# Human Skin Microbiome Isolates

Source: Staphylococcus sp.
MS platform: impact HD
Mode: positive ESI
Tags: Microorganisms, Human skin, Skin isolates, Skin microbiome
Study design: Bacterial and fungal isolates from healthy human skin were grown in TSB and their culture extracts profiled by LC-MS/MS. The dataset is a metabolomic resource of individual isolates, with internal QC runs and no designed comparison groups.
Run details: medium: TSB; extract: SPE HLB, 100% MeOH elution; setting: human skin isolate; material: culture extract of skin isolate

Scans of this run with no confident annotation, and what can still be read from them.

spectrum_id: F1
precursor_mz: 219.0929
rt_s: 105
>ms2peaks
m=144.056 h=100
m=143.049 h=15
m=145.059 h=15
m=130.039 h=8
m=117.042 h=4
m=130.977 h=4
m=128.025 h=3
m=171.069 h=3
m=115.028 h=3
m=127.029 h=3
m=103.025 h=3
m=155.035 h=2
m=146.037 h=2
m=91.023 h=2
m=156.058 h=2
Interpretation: Reads as inorganic or metal-containing ion. A better scan would help confirm this.

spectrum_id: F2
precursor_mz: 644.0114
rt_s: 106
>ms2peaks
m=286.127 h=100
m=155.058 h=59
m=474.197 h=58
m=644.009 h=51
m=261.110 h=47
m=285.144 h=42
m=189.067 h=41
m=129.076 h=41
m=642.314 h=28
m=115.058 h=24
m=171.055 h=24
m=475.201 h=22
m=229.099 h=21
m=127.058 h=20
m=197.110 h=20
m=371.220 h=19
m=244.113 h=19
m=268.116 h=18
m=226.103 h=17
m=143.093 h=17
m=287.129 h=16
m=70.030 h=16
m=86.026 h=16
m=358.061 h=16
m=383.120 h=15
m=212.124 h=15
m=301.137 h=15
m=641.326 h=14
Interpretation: By mass alone: 143.093 C5H11N4O+.

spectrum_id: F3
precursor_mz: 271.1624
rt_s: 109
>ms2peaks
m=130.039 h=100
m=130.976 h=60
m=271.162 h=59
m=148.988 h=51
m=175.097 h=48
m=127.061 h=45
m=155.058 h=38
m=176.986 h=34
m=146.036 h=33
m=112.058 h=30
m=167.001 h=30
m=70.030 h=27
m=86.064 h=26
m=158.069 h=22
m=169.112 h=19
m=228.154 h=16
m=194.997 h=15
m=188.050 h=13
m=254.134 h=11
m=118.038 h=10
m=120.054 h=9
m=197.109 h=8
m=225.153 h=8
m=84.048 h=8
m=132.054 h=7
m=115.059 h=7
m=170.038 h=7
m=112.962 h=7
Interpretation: Precursor loses NH3 to 254.134.

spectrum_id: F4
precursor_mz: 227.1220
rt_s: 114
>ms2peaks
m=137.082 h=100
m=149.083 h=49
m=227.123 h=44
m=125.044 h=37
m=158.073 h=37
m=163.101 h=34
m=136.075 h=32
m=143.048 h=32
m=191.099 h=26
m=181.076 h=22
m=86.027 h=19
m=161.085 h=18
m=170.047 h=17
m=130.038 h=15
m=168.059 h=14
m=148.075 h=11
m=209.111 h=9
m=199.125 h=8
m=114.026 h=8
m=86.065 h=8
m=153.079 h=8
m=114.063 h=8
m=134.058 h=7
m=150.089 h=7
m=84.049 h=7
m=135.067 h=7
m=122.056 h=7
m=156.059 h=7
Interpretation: No confident match or formula.

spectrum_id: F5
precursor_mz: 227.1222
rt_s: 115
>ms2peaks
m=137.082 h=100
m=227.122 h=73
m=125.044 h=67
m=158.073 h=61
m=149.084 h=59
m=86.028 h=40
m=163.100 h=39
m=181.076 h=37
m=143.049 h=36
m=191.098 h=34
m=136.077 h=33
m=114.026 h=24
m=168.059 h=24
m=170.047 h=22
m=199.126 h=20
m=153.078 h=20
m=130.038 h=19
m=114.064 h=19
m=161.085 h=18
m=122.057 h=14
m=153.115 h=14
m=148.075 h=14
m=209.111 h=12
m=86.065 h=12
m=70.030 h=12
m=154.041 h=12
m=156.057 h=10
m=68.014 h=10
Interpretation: Precursor loses H2O to 209.111, CO to 199.126.

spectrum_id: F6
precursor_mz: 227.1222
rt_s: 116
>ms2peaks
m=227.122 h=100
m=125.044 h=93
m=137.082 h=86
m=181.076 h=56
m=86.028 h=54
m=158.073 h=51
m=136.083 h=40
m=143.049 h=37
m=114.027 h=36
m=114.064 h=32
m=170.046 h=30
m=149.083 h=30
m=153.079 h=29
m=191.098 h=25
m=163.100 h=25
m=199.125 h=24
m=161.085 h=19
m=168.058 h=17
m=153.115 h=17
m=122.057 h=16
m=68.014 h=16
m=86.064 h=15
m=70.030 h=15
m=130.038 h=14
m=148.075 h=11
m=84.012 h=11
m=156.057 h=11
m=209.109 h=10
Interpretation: Unknown.

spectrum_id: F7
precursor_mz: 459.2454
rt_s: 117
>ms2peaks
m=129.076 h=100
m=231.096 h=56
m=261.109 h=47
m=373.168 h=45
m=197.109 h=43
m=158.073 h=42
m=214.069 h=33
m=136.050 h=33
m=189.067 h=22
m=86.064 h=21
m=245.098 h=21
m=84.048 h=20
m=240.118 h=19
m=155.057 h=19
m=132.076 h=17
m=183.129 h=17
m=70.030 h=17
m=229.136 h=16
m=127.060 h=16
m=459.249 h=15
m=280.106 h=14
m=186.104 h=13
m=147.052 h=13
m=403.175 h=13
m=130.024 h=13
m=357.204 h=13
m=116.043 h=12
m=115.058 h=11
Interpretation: By mass alone: 136.050 C6H6N3O+.

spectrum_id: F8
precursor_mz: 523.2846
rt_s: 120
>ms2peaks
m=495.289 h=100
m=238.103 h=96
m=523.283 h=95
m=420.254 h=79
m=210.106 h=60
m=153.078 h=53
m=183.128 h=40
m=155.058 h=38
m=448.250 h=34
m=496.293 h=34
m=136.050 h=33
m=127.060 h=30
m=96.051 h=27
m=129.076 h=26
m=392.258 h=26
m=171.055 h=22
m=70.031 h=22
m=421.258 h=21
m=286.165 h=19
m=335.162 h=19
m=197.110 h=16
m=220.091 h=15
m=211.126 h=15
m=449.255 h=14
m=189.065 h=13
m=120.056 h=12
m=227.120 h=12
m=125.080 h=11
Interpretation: Precursor loses CO to 495.289, C2H5NO2 to 448.250.

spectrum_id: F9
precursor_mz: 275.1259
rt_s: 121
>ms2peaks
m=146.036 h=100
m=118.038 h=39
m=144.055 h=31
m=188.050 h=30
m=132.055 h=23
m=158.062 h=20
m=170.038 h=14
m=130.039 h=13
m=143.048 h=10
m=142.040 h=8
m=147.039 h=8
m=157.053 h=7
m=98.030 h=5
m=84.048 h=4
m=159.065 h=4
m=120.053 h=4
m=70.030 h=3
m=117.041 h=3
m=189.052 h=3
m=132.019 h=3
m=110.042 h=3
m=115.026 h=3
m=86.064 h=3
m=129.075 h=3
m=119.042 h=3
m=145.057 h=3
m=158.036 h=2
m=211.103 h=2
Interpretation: By mass alone: 144.055 C8H6N3+, 132.055 C7H6N3+.

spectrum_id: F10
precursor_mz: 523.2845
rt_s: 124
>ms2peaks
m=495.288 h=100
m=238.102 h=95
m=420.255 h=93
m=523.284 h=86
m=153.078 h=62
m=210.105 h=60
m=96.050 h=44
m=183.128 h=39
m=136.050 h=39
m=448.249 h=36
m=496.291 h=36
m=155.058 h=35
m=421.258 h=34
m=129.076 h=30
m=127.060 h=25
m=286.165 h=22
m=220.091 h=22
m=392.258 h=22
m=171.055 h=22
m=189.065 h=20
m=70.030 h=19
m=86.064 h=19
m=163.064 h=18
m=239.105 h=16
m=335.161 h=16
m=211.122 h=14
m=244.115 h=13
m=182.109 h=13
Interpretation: Precursor loses CO to 495.288.

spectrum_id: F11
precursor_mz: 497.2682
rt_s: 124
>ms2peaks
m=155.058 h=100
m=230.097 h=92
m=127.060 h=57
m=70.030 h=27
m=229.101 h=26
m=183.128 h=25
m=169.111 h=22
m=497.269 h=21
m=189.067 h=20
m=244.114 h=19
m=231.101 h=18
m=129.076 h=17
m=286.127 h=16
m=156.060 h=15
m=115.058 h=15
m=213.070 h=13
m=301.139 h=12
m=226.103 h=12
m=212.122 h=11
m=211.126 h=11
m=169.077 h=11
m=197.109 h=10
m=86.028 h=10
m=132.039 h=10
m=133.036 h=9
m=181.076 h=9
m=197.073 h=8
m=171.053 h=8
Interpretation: Unknown.

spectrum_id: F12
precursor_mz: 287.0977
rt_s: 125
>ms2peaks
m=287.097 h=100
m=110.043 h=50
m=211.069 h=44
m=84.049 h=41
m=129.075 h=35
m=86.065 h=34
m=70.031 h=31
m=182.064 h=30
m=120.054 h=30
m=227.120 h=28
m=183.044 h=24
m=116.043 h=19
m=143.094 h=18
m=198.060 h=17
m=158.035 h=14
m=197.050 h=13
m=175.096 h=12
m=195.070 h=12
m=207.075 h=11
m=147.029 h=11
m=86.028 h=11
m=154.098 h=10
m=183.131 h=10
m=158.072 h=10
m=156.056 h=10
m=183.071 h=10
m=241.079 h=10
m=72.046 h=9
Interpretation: By mass alone: 158.072 C9H8N3+, 156.056 C9H6N3+, 154.098 C7H12N3O+.

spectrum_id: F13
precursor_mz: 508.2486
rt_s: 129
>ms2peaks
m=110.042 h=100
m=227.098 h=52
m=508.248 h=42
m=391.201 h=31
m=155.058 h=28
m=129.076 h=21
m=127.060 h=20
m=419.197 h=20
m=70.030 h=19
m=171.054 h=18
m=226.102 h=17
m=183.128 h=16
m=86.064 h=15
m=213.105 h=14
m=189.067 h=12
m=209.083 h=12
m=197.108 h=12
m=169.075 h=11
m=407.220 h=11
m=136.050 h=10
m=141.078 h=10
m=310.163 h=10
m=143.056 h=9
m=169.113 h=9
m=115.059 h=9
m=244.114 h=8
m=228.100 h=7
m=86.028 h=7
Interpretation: By mass alone: 136.050 C6H6N3O+.

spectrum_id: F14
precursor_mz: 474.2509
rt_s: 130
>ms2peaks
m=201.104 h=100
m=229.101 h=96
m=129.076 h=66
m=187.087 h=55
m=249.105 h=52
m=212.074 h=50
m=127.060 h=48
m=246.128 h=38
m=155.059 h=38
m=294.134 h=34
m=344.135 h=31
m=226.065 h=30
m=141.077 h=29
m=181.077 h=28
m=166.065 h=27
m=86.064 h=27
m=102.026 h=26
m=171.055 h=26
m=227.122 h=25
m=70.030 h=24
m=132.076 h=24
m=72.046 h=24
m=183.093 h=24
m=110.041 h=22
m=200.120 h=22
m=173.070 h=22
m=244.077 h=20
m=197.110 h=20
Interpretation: By mass alone: 141.077 C5H9N4O+.

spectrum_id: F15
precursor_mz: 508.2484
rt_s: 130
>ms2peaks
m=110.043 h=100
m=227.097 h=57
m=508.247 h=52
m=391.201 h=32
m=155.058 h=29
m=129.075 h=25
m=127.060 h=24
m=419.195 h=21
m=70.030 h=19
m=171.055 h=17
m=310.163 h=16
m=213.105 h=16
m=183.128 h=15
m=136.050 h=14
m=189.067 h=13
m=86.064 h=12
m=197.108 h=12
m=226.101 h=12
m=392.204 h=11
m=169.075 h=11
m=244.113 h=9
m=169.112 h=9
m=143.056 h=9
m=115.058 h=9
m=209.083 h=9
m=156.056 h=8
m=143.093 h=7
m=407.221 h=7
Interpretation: By mass alone: 156.056 C9H6N3+, 143.093 C5H11N4O+, 136.050 C6H6N3O+.

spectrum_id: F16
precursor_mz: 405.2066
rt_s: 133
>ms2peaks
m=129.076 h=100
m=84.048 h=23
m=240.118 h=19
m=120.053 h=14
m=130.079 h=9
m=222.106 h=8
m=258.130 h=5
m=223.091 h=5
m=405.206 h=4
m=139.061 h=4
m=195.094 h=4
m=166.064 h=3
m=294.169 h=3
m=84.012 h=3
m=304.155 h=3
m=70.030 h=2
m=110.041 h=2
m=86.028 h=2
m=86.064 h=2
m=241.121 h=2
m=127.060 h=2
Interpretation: Reads as magnesium adduct ion (MgC14H34N2O8Na+).

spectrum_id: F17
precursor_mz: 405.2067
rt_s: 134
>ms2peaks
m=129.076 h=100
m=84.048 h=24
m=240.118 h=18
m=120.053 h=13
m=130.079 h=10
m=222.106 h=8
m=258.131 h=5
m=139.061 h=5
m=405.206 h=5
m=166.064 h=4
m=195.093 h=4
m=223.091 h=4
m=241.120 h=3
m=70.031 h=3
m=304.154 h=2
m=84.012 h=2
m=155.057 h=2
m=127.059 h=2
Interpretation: Reads as magnesium adduct ion (MgC14H34N2O8Na+).

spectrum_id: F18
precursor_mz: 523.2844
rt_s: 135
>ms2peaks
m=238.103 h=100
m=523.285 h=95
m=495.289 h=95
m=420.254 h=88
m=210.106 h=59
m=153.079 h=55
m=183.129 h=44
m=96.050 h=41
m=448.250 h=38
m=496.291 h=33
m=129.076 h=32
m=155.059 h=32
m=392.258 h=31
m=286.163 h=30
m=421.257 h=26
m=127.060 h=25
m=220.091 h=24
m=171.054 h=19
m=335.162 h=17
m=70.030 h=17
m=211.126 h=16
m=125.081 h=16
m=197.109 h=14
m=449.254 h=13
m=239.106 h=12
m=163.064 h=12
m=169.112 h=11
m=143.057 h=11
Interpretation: Precursor loses CO to 495.289, C2H5NO2 to 448.250.

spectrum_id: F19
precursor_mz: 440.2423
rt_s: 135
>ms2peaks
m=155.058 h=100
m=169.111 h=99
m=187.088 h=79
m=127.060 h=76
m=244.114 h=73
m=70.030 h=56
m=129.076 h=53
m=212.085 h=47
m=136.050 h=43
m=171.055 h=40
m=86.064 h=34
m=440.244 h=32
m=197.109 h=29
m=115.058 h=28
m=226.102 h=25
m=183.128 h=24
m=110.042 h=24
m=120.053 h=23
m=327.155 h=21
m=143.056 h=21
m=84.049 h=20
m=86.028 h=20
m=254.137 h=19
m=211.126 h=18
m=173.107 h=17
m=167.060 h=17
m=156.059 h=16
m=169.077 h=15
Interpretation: By mass alone: 173.107 C11H13N2+, 136.050 C6H6N3O+.
